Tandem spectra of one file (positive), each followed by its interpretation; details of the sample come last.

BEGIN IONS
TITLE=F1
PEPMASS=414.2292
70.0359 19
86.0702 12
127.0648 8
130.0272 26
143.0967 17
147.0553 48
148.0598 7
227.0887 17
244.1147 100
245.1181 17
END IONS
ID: Reads as magnesium adduct ion (MgC18H36N3O4S+). Estimated probability 0.63. Elutes at 1.3 min.

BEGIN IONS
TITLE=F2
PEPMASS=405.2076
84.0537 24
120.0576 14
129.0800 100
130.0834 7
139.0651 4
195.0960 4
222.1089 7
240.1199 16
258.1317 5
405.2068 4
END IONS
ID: Reads as magnesium adduct ion (MgC14H34N2O8Na+). Estimated probability 0.58. Elutes at 2.2 min.

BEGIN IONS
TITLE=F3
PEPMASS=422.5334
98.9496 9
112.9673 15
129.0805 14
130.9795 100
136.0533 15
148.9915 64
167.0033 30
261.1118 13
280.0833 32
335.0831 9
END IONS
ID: Reads as inorganic or metal-containing ion. A better scan would help confirm this. Estimated probability 0.78. Elutes at 1.6 min.

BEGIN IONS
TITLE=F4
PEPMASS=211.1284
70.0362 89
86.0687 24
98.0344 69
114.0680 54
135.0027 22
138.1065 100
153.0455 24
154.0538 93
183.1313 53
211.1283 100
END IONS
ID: Low-mass fragments fit 98.0344 C3H4N3O+. No confident formula. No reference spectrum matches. Elutes at 2.2 min.

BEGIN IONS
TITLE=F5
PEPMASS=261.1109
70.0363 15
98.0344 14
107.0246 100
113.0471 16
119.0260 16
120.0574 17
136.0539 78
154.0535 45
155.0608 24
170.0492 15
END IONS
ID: Low-mass fragments fit 155.0608 C10H7N2+, 98.0344 C3H4N3O+. No confident formula. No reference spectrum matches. Elutes at 1.4 min.

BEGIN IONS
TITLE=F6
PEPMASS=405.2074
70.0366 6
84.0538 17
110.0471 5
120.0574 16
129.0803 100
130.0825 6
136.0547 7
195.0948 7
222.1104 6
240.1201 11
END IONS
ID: Reads as magnesium adduct ion (MgC14H34N2O8Na+). Estimated probability 0.58. Elutes at 2.0 min.

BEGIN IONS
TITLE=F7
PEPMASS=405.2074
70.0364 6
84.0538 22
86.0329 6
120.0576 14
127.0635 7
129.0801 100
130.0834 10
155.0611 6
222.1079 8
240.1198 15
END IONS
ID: Reads as magnesium adduct ion (MgC14H34N2O8Na+). Estimated probability 0.58. Elutes at 2.3 min.

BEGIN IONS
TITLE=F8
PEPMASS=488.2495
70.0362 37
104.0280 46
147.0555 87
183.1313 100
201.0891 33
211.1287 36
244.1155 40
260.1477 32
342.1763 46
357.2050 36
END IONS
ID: No confident formula. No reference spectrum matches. Elutes at 2.4 min.

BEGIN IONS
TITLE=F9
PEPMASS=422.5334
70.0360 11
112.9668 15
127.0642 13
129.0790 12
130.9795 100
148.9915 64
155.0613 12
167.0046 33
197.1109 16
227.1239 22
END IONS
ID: Reads as inorganic or metal-containing ion. A better scan would help confirm this. Estimated probability 0.78. Elutes at 2.2 min.

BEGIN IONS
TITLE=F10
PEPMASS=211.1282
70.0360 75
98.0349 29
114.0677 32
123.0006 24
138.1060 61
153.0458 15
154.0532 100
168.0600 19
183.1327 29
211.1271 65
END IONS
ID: Neutral losses: CO to 183.1327. No confident formula. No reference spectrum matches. Elutes at 2.2 min.

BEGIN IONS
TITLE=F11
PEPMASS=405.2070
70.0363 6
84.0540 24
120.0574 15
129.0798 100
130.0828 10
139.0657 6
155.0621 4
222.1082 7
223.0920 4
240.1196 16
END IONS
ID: Reads as magnesium adduct ion (MgC14H34N2O8Na+). Estimated probability 0.58. Elutes at 2.3 min.

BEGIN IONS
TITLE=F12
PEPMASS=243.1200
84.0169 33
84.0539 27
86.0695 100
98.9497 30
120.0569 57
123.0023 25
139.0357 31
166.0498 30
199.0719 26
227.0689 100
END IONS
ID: No confident formula. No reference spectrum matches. Elutes at 2.5 min.

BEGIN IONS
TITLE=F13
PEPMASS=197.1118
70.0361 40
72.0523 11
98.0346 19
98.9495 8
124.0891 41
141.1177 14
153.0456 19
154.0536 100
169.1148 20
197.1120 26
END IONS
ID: No confident formula. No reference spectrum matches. Elutes at 1.6 min.

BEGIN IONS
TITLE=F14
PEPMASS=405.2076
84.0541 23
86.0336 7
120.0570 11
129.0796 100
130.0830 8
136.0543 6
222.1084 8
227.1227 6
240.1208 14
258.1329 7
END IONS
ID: Reads as magnesium adduct ion (MgC14H34N2O8Na+). Estimated probability 0.58. Elutes at 2.1 min.

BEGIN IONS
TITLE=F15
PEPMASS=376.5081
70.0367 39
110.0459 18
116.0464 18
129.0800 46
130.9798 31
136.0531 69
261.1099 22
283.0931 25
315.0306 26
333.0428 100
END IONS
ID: Reads as inorganic or metal-containing ion. A better scan would help confirm this. Estimated probability 0.69. Elutes at 1.5 min.

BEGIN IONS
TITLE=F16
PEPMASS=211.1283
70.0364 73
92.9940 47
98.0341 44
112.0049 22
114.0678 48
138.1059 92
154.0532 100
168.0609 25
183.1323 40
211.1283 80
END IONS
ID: Neutral losses: CO to 183.1323. No confident formula. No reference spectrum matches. Elutes at 1.6 min.

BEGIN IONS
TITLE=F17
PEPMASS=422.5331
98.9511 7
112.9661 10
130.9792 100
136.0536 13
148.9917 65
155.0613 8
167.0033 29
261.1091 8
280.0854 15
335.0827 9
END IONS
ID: Reads as inorganic or metal-containing ion. Estimated probability 0.80. Elutes at 1.5 min.

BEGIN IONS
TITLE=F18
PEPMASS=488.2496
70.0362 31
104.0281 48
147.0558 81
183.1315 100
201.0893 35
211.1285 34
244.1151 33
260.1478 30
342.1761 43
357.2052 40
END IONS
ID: No confident formula. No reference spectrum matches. Elutes at 2.4 min.

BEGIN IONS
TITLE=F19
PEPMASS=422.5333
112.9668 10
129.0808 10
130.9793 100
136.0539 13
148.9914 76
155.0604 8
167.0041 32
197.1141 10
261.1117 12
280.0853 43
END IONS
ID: Reads as inorganic or metal-containing ion. A better scan would help confirm this. Estimated probability 0.78. Elutes at 1.6 min.

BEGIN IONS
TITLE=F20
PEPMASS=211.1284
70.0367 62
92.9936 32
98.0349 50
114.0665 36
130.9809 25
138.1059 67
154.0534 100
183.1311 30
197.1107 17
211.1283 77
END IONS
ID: Low-mass fragments fit 114.0665 C4H8N3O+, 98.0349 C3H4N3O+. No confident formula. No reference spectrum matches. Elutes at 1.6 min.

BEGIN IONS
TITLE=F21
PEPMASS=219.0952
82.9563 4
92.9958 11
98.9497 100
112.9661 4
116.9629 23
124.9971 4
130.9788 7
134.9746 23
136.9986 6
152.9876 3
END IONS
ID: Reads as inorganic or metal-containing ion. Estimated probability 0.80. Elutes at 1.8 min.

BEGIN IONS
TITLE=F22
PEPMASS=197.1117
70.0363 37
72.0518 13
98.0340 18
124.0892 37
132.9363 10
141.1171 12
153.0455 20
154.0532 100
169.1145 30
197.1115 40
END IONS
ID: No confident formula. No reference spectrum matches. Elutes at 1.5 min.

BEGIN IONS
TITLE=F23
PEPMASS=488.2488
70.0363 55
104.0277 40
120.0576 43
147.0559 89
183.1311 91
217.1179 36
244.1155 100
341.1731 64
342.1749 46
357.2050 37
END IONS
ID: No confident formula. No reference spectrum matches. Elutes at 2.3 min.

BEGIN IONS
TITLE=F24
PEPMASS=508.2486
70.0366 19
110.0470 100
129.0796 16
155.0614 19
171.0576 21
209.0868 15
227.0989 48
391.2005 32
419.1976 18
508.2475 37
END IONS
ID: No confident formula. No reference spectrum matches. Elutes at 2.2 min.

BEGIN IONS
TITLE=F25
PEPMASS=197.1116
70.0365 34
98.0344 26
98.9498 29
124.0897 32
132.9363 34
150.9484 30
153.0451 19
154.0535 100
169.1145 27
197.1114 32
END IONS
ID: No confident formula. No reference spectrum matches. Elutes at 2.2 min.

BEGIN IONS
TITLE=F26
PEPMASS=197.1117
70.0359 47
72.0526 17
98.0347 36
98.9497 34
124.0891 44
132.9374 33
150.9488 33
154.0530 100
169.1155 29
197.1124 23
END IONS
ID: Neutral losses: CO to 169.1155. No confident formula. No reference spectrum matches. Elutes at 2.2 min.

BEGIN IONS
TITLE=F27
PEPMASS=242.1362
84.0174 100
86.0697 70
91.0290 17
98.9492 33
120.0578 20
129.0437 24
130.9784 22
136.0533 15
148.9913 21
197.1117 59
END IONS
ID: Low-mass fragments fit 91.0290 C5H3N2+. No confident formula. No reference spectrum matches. Elutes at 1.2 min.

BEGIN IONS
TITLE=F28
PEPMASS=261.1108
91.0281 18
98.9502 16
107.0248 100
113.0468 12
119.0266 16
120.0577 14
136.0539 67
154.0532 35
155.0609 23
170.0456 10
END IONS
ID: Low-mass fragments fit 155.0609 C10H7N2+. No confident formula. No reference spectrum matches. Elutes at 1.4 min.

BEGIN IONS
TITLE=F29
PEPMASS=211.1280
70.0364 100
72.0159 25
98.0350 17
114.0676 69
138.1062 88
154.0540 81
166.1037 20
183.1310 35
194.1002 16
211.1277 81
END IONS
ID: Neutral losses: NH3 to 194.1002. No confident formula. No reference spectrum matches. Elutes at 2.7 min.

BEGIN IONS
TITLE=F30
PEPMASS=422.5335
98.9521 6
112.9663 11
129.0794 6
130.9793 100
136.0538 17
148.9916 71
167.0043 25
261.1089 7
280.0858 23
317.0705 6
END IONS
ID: Reads as inorganic or metal-containing ion. Estimated probability 0.80. Elutes at 1.6 min.

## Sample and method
Organism listed for the study: Skin microbe isolates
MS platform: impact HD
Extract: SPE HLB, 100% MeOH elution
Material: culture extract of skin isolate
Medium: TSB
Setting: human skin isolate
Study: Human Skin Microbiome Isolates
Keywords: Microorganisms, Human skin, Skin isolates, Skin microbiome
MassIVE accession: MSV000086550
